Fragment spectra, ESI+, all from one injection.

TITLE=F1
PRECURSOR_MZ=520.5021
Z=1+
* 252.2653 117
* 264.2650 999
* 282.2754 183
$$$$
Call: Best ion formula, uncertain: C34H64NO2+. What was isolated is the M+2 isotope of that ion. Elutes at 3053 s.

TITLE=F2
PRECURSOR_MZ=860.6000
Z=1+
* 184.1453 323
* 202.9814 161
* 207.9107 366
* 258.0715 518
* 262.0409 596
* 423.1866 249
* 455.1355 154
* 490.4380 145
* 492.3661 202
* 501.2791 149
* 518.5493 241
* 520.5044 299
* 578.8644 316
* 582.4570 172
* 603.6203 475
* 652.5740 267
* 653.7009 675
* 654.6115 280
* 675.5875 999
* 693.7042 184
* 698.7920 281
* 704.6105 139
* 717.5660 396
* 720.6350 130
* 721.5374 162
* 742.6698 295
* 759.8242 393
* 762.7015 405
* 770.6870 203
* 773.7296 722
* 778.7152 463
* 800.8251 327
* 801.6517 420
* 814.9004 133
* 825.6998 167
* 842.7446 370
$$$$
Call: Best ion formula, uncertain: C46H87NO11P+. Elutes at 3091 s.

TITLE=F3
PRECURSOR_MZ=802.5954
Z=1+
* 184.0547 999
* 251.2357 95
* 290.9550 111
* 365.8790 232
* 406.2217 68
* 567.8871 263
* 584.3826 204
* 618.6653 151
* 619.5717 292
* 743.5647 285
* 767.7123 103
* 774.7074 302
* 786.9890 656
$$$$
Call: Best ion formula, uncertain: C44H85NO9P+. This scan alone may not settle the call. Much of the strong signal is not assigned to this ion. Elutes at 3100 s.

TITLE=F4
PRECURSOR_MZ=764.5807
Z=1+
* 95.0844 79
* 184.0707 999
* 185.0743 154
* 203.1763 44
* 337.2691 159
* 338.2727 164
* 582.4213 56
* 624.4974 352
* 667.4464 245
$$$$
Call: Best ion formula, uncertain: C41H83NO9P+. This scan alone may not settle the call. Elutes at 3103 s.

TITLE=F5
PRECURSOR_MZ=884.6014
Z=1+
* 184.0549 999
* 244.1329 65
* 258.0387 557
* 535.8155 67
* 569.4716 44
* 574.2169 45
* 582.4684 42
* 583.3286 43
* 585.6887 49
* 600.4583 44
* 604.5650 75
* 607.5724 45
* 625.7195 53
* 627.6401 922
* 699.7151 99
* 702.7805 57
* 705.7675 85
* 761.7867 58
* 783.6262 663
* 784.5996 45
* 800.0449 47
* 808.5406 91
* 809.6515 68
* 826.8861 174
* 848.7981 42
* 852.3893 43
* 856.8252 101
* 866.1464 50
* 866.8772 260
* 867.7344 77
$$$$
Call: Best ion formula, uncertain: C48H87NO11P+. This scan alone may not settle the call. Elutes at 3108 s.

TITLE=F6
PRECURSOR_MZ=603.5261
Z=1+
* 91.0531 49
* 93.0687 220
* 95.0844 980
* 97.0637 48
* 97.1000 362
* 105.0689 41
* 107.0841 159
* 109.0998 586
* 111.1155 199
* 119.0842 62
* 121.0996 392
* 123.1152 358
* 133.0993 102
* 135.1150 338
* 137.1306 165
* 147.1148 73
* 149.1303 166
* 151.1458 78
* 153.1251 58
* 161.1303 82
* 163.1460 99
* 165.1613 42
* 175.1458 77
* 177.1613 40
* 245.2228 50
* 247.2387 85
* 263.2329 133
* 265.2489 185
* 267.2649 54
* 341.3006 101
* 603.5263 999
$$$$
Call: Best ion formula, uncertain: C39H69O4+. What was isolated is the M+2 isotope of that ion. Elutes at 3141 s.

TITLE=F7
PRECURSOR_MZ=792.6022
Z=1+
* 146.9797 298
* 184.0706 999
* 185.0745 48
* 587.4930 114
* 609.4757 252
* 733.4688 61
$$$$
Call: Best ion formula, uncertain: C43H85NO9P+. What was isolated is the M+2 isotope of that ion. Elutes at 3144 s.

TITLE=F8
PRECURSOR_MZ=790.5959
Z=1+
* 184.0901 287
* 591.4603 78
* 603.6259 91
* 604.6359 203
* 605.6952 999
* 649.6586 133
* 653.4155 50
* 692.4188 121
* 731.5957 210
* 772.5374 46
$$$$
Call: Best ion formula, uncertain: C43H85NO9P+. This scan alone may not settle the call. Much of the strong signal is not assigned to this ion. Elutes at 3147 s.

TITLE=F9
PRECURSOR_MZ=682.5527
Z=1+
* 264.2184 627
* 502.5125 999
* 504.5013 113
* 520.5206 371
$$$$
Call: Likely inorganic or metal-containing ion. This scan alone may not settle the call. Estimated probability 0.78. Elutes at 3149 s.

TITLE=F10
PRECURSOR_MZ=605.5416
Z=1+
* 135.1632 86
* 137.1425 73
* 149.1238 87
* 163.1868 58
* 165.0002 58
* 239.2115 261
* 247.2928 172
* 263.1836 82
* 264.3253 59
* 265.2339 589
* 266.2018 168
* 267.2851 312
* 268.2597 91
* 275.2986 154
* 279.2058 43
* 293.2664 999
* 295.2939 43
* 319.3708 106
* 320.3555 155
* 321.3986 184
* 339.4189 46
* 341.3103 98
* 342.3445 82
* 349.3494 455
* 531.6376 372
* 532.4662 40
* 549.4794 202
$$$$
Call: Best ion formula, uncertain: C39H71O4+. What was isolated is the M+2 isotope of that ion. Elutes at 3151 s.

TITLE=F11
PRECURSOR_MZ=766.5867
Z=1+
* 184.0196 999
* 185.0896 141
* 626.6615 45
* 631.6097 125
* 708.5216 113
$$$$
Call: Best ion formula, uncertain: C41H83NO9P+. What was isolated is the M+2 isotope of that ion. Elutes at 3153 s.

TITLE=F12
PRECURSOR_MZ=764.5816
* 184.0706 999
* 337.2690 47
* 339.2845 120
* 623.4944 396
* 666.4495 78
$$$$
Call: Best ion formula, uncertain: C41H83NO9P+. This scan alone may not settle the call. Elutes at 3156 s.

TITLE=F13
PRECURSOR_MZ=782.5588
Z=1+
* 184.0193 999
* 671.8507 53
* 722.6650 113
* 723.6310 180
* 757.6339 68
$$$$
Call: Best ion formula, uncertain: C42H80NNaO8P+. What was isolated is the M+2 isotope of that ion. Elutes at 3184 s.

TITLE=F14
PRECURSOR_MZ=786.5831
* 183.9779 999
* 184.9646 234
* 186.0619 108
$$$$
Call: Best ion formula, uncertain: C44H83NO8P+. What was isolated is the M+2 isotope of that ion. Elutes at 3232 s.

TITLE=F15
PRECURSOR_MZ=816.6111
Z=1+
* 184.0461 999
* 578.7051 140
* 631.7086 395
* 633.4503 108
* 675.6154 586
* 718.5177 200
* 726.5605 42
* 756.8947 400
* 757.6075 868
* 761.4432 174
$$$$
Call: Best ion formula, uncertain: C45H87NO9P+. Elutes at 3237 s.

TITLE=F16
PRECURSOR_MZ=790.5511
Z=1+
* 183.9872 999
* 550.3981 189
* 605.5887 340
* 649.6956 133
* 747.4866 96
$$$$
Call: Best ion formula, uncertain: C42H79NO10P+. What was isolated is the M+2 isotope of that ion. Estimated probability 0.52. Elutes at 3270 s.

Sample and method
Organism or sample type: Homo sapiens
Instrument: LTQ Orbitrap Velos
Study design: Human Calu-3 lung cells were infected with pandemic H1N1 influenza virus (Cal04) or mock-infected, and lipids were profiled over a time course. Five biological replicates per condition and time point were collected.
Time: 24 h
Treatment: mock infection
Method: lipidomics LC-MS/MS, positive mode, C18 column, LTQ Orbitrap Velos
Strain: Calu-3
Extract: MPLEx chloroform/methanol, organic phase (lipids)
Material: cultured lung cells, lipid extract
Title: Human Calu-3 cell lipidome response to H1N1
Keywords: omics, lipidomics, H7N9
